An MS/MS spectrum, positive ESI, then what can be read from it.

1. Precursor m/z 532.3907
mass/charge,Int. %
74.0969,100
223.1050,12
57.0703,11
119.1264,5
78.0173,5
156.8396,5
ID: Low-mass fragments fit 74.0969 C4H12N+, 57.0703 C4H9+. Retention 6.4 min.

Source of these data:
Species: Pseudomonas donghuensis
Instrument: Q Exactive HF
Genotype: wild type
Strain: SVBP6
Data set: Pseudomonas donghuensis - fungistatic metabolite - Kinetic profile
